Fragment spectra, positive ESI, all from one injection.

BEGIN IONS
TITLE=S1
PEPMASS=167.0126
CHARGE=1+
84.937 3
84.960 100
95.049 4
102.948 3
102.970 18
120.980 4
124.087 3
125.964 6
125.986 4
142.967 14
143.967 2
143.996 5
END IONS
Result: Reads as inorganic or metal-containing ion. Retention time: 365 s.

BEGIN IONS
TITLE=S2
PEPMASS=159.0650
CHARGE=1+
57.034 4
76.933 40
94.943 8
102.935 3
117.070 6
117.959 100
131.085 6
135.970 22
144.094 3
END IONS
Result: Reads as inorganic or metal-containing ion. Retention time: 365 s.

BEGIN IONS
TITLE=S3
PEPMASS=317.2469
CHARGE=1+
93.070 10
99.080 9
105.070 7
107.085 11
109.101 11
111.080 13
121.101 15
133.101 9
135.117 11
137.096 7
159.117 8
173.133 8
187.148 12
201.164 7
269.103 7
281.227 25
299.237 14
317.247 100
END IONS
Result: Losses from the precursor: H2O to 299.237. Main product ions: 299.237 C21H31O+, 187.148 C14H19+, 135.117 C10H15+, 121.101 C9H13+, 111.080 C7H11O+, 107.085 C8H11+. Likely formula C21H32O2 ([M+H]+, ion C21H33O2+). Class: Steroids and steroid derivatives. Retention time: 366 s.
Candidates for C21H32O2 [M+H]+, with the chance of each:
5beta-pregnan-3,20-dione, CC(=O)C1CCC2C3CCC4CC(=O)CCC4(C)C3CCC12C, p=0.38
CC1=C2CCC3C(CCC4(C)C3CCC4(C)O)C2(C)CCC1=O, p=0.14
17beta-Hydroxy-4,4-dimethylandrost-5-en-3-one, CC1(C)C(=O)CCC2(C)C1=CCC1C2CCC2(C)C(O)CCC12, p=0.08
Methylstenbolone, CC1=CC2(C)C(CCC3C2CCC2(C)C3CCC2(C)O)CC1=O, p=0.05
CCC1CC2C3CCC4CC(=O)CCC4(C)C3CCC2(C)C1=O, p=0.04
something else, p=0.31

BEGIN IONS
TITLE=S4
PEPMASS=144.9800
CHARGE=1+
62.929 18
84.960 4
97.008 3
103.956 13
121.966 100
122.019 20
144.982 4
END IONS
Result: Reads as inorganic or metal-containing ion. Retention time: 370 s.

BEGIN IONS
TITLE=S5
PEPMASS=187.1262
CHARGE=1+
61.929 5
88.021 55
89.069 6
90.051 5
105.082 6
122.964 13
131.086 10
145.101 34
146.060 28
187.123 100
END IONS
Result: No formula scored well. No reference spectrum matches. Retention time: 371 s.

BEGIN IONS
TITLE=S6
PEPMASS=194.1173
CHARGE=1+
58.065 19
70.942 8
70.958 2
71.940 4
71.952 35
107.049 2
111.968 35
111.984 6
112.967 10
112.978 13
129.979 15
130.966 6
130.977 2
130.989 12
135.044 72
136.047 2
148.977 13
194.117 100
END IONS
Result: Losses from the precursor: C3H9N to 135.044. Main product ions: 135.044 C8H7O2+, 58.065 C3H8N+. Likely formula C11H16NO2 ([M]+, ion C11H16NO2+). Retention time: 371 s.

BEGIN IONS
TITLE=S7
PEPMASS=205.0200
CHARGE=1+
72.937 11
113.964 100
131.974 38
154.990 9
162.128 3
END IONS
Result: Reads as inorganic or metal-containing ion. Retention time: 371 s.

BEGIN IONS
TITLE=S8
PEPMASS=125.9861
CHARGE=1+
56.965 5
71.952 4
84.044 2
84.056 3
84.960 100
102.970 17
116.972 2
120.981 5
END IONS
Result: Likely calcium adduct ion: CaC3H4NO2+. Retention time: 372 s.

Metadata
Organism: Rattus norvegicus
Mass spectrometer: Q Exactive
Preparation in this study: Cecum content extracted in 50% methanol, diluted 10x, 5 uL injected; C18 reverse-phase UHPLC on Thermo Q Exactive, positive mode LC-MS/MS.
Extract: 50% MeOH
Material: cecum
Method: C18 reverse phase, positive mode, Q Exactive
Setting: site MI
Title: CMI - SEED - Cecum Metabolomics
